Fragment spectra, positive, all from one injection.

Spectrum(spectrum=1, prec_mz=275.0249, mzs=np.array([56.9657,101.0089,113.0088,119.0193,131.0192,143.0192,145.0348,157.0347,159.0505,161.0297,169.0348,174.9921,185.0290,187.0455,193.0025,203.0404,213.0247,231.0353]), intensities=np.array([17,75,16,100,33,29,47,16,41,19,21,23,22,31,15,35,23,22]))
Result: Precursor loses CO2 to 231.0353. No formula scored well. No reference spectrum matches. Energy setting: 27.5.

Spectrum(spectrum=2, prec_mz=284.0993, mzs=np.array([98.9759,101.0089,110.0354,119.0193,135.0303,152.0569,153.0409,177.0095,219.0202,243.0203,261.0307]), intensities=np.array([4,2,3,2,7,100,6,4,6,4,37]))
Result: Precursor loses C5H8O4 to 152.0569. By mass alone: 135.0303 C5H3N4O+. No formula scored well. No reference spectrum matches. Energy setting: 27.5.

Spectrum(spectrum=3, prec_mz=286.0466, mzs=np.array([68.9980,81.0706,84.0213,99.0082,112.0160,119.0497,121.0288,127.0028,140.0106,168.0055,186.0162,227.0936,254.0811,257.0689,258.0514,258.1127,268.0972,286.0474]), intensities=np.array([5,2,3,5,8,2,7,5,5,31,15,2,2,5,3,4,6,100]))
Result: Tentative composition C10H10N5NaO2P+. Energy setting: 27.5.

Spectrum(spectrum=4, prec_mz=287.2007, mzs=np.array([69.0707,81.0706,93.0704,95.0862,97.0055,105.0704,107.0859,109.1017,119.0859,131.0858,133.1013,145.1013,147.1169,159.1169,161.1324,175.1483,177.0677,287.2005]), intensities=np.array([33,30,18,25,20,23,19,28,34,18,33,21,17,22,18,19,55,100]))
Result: Composition C19H27O2+; not identified further. Energy setting: 27.5.
Assigned peaks: m/z 287.2005 precursor; m/z 175.1483 C13H19+; m/z 161.1324 C12H17+; m/z 159.1169 C12H15+; m/z 147.1169 C11H15+; m/z 145.1013 C11H13+; m/z 133.1013 C10H13+; m/z 131.0858 C10H11+; m/z 119.0859 C9H11+; m/z 109.1017 C8H13+; m/z 107.0859 C8H11+; m/z 105.0704 C8H9+; m/z 95.0862 C7H11+; m/z 93.0704 C7H9+; m/z 81.0706 C6H9+; m/z 69.0707 C5H9+

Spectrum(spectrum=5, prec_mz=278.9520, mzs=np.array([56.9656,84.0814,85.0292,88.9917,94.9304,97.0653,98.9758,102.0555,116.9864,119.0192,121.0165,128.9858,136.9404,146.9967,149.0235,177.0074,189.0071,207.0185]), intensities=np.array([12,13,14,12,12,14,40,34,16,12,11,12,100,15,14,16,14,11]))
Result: No formula scored well. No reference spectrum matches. Energy setting: 27.5.

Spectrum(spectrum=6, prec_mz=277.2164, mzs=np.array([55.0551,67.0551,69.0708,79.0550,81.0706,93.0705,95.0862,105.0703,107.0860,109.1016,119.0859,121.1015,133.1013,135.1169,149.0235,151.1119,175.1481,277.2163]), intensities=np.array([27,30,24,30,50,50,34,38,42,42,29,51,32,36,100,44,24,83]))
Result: Composition C18H29O2+; not identified further. Class: Fatty Acyls. Energy setting: 27.5.
Assigned peaks: m/z 277.2163 precursor; m/z 175.1481 C13H19+; m/z 151.1119 C10H15O+; m/z 135.1169 C10H15+; m/z 133.1013 C10H13+; m/z 121.1015 C9H13+; m/z 119.0859 C9H11+; m/z 109.1016 C8H13+; m/z 107.0860 C8H11+; m/z 105.0703 C8H9+; m/z 95.0862 C7H11+; m/z 93.0705 C7H9+; m/z 81.0706 C6H9+; m/z 79.0550 C6H7+; m/z 69.0708 C5H9+; m/z 67.0551 C5H7+; m/z 55.0551 C4H7+

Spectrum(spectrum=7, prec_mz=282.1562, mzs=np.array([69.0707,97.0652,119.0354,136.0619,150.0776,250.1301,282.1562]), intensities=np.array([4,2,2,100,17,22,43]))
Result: Ion C12H20N5O3+, likely [M+H]+ of C12H19N5O3; structure open. Energy setting: 27.5.
Assigned peaks: m/z 282.1562 precursor; m/z 250.1301 C11H16N5O2+ (CH4O lost); m/z 150.0776 C6H8N5+; m/z 136.0619 C5H6N5+; m/z 69.0707 C5H9+

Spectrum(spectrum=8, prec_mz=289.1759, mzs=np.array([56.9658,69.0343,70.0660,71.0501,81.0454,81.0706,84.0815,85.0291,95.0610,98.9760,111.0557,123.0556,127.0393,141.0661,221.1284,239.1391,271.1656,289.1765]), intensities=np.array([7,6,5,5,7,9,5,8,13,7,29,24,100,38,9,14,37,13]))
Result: Ion C13H25N2O5+, likely [M+H]+ of C13H24N2O5; structure open. Energy setting: 27.5.
Assigned peaks: m/z 289.1765 precursor; m/z 271.1656 C13H23N2O4+ (H2O lost); m/z 239.1391 C12H19N2O3+ (CH6O2 lost); m/z 221.1284 C12H17N2O2+ (CH8O3 lost); m/z 141.0661 C6H9N2O2+; m/z 127.0393 C6H7O3+; m/z 123.0556 C6H7N2O+; m/z 111.0557 C5H7N2O+; m/z 95.0610 C5H7N2+; m/z 85.0291 C4H5O2+; m/z 84.0815 C5H10N+; m/z 81.0706 C6H9+; m/z 81.0454 C4H5N2+; m/z 71.0501 C4H7O+; m/z 70.0660 C4H8N+; m/z 69.0343 C4H5O+

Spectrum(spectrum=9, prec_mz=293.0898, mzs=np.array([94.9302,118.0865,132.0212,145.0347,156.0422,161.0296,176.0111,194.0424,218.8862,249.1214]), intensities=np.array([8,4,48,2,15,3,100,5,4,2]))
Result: Tentative formulas, best first: C10H18N2O6P+ 0.29. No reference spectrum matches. Energy setting: 27.5.

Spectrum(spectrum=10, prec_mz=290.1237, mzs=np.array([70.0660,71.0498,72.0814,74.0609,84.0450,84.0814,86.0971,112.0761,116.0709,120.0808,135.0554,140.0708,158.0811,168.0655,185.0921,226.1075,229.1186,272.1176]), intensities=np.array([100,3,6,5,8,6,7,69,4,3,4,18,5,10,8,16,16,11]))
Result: Ion C12H20NO7+, likely [M+H]+ of C12H19NO7; structure open. Energy setting: 27.5.
Assigned peaks: m/z 226.1075 C11H16NO4+ (CH2O2 + H2O lost); m/z 168.0655 C8H10NO3+; m/z 158.0811 C7H12NO3+; m/z 140.0708 C7H10NO2+; m/z 112.0761 C6H10NO+; m/z 86.0971 C5H12N+; m/z 84.0814 C5H10N+; m/z 84.0450 C4H6NO+; m/z 74.0609 C3H8NO+; m/z 72.0814 C4H10N+; m/z 70.0660 C4H8N+

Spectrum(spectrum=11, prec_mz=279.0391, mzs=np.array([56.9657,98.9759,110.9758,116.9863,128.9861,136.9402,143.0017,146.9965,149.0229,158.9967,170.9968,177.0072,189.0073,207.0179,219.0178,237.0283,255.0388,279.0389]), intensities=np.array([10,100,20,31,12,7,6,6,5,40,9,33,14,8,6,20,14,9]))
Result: Reads as calcium adduct ion (CaC8H15O8+). Energy setting: 27.5.

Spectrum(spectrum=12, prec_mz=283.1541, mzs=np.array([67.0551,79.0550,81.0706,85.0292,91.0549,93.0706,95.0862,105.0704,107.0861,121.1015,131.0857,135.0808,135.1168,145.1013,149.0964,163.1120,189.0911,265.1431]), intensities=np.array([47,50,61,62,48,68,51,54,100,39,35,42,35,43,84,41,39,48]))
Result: Tentatively artemisinin, CC1CCC2C(C)C(=O)OC3OC4(C)CCC1C32OO4 (C15H22O5, [M+H]+). Energy setting: 27.5.
Assigned peaks: m/z 189.0911 C12H13O2+ (C3H10O3 lost); m/z 163.1120 C11H15O+; m/z 149.0964 C10H13O+; m/z 145.1013 C11H13+; m/z 135.1168 C10H15+; m/z 135.0808 C9H11O+; m/z 131.0857 C10H11+; m/z 121.1015 C9H13+; m/z 107.0861 C8H11+; m/z 105.0704 C8H9+; m/z 95.0862 C7H11+; m/z 93.0706 C7H9+; m/z 91.0549 C7H7+; m/z 85.0292 C4H5O2+; m/z 81.0706 C6H9+; m/z 79.0550 C6H7+; m/z 67.0551 C5H7+
Ranked candidates for C15H22O5 [M+H]+: artemisinin, CC1CCC2C(C)C(=O)OC3OC4(C)CCC1C32OO4, p=60%; CC1CCC2C(C)C(=O)OC23C2OOC(C)(CCC13)O2, p=5%; CC1=COC2OC3(C)CCC4C(C)C(O)CC1C24OO3, p=4%; CC1CCC2C3(COC4OC5(C)CCC1C42OO5)CO3, p=3%; CC1C2(O)CC34CC(=O)OC3(CC(O)C4C)C1(C)CO2, p=3%; none of these, p=25%

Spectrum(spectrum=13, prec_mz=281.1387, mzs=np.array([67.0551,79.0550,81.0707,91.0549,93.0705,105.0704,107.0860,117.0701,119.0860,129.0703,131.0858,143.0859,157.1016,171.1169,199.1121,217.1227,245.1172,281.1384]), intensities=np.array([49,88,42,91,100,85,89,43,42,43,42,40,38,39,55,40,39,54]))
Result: Ion C15H21O5+, likely [M+H]+ of C15H20O5; structure open. Energy setting: 27.5.
Assigned peaks: m/z 281.1384 precursor; m/z 245.1172 C15H17O3+ (2 H2O lost); m/z 217.1227 C14H17O2+ (CH2O2 + H2O lost); m/z 199.1121 C14H15O+ (CH6O4 lost); m/z 171.1169 C13H15+; m/z 157.1016 C12H13+; m/z 143.0859 C11H11+; m/z 131.0858 C10H11+; m/z 129.0703 C10H9+; m/z 119.0860 C9H11+; m/z 117.0701 C9H9+; m/z 107.0860 C8H11+; m/z 105.0704 C8H9+; m/z 93.0705 C7H9+; m/z 91.0549 C7H7+; m/z 81.0707 C6H9+; m/z 79.0550 C6H7+; m/z 67.0551 C5H7+

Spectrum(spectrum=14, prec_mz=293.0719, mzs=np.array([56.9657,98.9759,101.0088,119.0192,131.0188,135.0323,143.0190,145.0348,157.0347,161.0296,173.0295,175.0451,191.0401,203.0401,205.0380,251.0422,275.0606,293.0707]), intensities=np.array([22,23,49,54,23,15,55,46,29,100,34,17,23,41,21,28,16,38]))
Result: Precursor loses C5H8O4 to 161.0296, C6H10O5 to 131.0188. No formula scored well. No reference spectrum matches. Energy setting: 27.5.

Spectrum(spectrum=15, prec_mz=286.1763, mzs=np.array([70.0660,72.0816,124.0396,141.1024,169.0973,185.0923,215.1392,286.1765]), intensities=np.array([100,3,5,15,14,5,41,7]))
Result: Tentatively Ala-Pro-Val, CC(N)C(=O)N1CCCC1C(=O)NC(C(=O)O)C(C)C or a related isomer (C13H23N3O4, [M+H]+). Class: Carboxylic acids and derivatives. Energy setting: 27.5.
Assigned peaks: m/z 286.1765 precursor; m/z 215.1392 C10H19N2O3+ (C3H5NO lost); m/z 185.0923 C8H13N2O3+; m/z 169.0973 C8H13N2O2+; m/z 141.1024 C7H13N2O+; m/z 124.0396 C6H6NO2+; m/z 70.0660 C4H8N+
Ranked candidates for C13H23N3O4 [M+H]+: Ala-Pro-Val, CC(N)C(=O)N1CCCC1C(=O)NC(C(=O)O)C(C)C, p=66%; none of these, p=34%

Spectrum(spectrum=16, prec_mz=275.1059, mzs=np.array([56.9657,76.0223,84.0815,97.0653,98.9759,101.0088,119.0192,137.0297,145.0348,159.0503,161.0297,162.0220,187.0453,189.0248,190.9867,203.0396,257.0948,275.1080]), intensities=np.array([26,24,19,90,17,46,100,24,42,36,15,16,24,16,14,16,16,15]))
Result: Precursor loses H2O to 257.0948. By mass alone: 97.0653 C6H9O+, 84.0815 C5H10N+. No formula scored well. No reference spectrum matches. Energy setting: 27.5.

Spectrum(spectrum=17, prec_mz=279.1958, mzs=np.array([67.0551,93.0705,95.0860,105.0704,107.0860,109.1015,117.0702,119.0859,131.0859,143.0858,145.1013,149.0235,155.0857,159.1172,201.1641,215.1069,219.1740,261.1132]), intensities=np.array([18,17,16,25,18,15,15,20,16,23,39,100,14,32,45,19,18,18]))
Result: Composition C17H27O3+; not identified further. Energy setting: 27.5.
Assigned peaks: m/z 219.1740 C15H23O+ (C2H4O2 lost); m/z 201.1641 C15H21+ (C2H6O3 lost); m/z 159.1172 C12H15+; m/z 145.1013 C11H13+; m/z 143.0858 C11H11+; m/z 131.0859 C10H11+; m/z 119.0859 C9H11+; m/z 117.0702 C9H9+; m/z 109.1015 C8H13+; m/z 107.0860 C8H11+; m/z 105.0704 C8H9+; m/z 95.0860 C7H11+; m/z 93.0705 C7H9+; m/z 67.0551 C5H7+

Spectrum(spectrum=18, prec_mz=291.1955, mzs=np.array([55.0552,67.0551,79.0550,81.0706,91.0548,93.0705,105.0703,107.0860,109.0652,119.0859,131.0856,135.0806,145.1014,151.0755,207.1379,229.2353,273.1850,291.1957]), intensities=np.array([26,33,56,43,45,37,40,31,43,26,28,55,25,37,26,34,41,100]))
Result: Precursor loses H2O to 273.1850. By mass alone: 145.1014 C11H13+, 135.0806 C9H11O+, 131.0856 C10H11+, 119.0859 C9H11+, 109.0652 C7H9O+, 107.0860 C8H11+, 105.0703 C8H9+, 93.0705 C7H9+, 91.0548 C7H7+, 81.0706 C6H9+, 79.0550 C6H7+. No formula scored well. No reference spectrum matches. Energy setting: 27.5.

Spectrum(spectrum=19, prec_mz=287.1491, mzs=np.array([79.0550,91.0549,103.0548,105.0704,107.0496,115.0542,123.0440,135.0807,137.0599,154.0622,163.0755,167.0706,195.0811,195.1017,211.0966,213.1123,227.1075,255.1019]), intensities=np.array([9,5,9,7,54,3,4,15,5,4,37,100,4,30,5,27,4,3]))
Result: Tentatively COc1cc(CCCO)cc(OC)c1OC(CO)CO or a related isomer (C14H22O6, [M+H]+). Energy setting: 27.5.
Assigned peaks: m/z 213.1123 C11H17O4+ (C3H6O2 lost); m/z 211.0966 C11H15O4+ (C3H8O2 lost); m/z 195.1017 C11H15O3+ (C3H8O3 lost); m/z 167.0706 C9H11O3+; m/z 137.0599 C8H9O2+; m/z 135.0807 C9H11O+; m/z 123.0440 C7H7O2+; m/z 107.0496 C7H7O+; m/z 105.0704 C8H9+; m/z 103.0548 C8H7+; m/z 91.0549 C7H7+; m/z 79.0550 C6H7+
Ranked candidates for C14H22O6 [M+H]+: COc1cc(CCCO)cc(OC)c1OC(CO)CO, p=37%; none of these, p=63%

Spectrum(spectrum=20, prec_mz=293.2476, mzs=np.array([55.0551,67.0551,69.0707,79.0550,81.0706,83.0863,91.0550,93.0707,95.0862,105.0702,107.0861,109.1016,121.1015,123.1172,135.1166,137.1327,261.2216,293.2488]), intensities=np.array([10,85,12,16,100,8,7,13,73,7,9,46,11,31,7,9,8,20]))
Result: Tentatively the lipid FA 18:3 methyl ester (C19H32O2, [M+H]+). Energy setting: 27.5.
Assigned peaks: m/z 293.2488 precursor; m/z 261.2216 C18H29O+ (CH4O lost); m/z 137.1327 C10H17+; m/z 135.1166 C10H15+; m/z 123.1172 C9H15+; m/z 121.1015 C9H13+; m/z 109.1016 C8H13+; m/z 107.0861 C8H11+; m/z 105.0702 C8H9+; m/z 95.0862 C7H11+; m/z 93.0707 C7H9+; m/z 91.0550 C7H7+; m/z 83.0863 C6H11+; m/z 81.0706 C6H9+; m/z 79.0550 C6H7+; m/z 69.0707 C5H9+; m/z 67.0551 C5H7+; m/z 55.0551 C4H7+

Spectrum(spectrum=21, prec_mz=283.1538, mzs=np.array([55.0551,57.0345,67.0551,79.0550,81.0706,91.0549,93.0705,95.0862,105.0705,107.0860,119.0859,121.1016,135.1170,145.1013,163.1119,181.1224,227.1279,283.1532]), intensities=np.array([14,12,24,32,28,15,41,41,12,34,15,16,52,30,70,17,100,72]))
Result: Ion C15H23O5+, likely [M+H]+ of C15H22O5; structure open. Energy setting: 27.5.
Assigned peaks: m/z 283.1532 precursor; m/z 227.1279 C12H19O4+ (C3H4O lost); m/z 181.1224 C11H17O2+; m/z 163.1119 C11H15O+; m/z 145.1013 C11H13+; m/z 135.1170 C10H15+; m/z 121.1016 C9H13+; m/z 119.0859 C9H11+; m/z 107.0860 C8H11+; m/z 105.0705 C8H9+; m/z 95.0862 C7H11+; m/z 93.0705 C7H9+; m/z 91.0549 C7H7+; m/z 81.0706 C6H9+; m/z 79.0550 C6H7+; m/z 67.0551 C5H7+; m/z 57.0345 C3H5O+; m/z 55.0551 C4H7+

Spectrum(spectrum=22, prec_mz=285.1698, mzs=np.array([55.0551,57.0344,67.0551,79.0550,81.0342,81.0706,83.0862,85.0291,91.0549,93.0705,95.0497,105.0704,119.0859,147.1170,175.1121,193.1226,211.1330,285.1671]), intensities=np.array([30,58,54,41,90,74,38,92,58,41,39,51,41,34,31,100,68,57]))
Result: Tentative formulas, best first: C15H25O5+ 0.73. Top candidate: [M+H]+ of C15H24O5. If C15H25O5+: assigned ions: 211.1330 C12H19O3+, 193.1226 C12H17O2+, 175.1121 C12H15O+, 147.1170 C11H15+, 119.0859 C9H11+, 105.0704 C8H9+, 95.0497 C6H7O+, 93.0705 C7H9+, 91.0549 C7H7+, 85.0291 C4H5O2+, 83.0862 C6H11+, 81.0706 C6H9+, 81.0342 C5H5O+, 79.0550 C6H7+, 67.0551 C5H7+, 57.0344 C3H5O+, 55.0551 C4H7+. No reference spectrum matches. Energy setting: 27.5.

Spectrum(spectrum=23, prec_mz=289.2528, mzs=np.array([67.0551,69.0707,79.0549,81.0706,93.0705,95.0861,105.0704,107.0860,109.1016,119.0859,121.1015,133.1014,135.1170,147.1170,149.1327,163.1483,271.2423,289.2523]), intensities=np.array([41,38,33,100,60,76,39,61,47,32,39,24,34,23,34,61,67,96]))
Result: Ion C20H33O+, likely [M+H-H2O]+ of C20H34O2; structure open. Class: Fatty Acyls. Energy setting: 27.5.
Assigned peaks: m/z 289.2523 precursor; m/z 271.2423 C20H31+ (H2O lost); m/z 163.1483 C12H19+; m/z 149.1327 C11H17+; m/z 147.1170 C11H15+; m/z 135.1170 C10H15+; m/z 133.1014 C10H13+; m/z 121.1015 C9H13+; m/z 119.0859 C9H11+; m/z 109.1016 C8H13+; m/z 107.0860 C8H11+; m/z 105.0704 C8H9+; m/z 95.0861 C7H11+; m/z 93.0705 C7H9+; m/z 81.0706 C6H9+; m/z 79.0549 C6H7+; m/z 69.0707 C5H9+; m/z 67.0551 C5H7+

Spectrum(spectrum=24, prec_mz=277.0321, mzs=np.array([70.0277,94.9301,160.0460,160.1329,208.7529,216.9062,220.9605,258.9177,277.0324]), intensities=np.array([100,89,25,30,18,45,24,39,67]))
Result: Tentative composition C6H14O10P+. Much of the strong signal is not assigned to this ion. Energy setting: 27.5.

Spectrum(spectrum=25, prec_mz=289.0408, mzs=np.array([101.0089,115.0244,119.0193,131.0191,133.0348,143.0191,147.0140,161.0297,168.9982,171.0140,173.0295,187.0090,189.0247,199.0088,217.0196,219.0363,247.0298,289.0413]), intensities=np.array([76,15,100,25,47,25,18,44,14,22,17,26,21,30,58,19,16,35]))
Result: Precursor loses C2H2O to 247.0298. No formula scored well. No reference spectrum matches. Energy setting: 27.5.

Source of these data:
Species named by the depositors: Helianthus annuus
Instrument: Q Exactive
Data set: Reference metabolome of Helianthus annuus, several tissues, redundant spectra removed
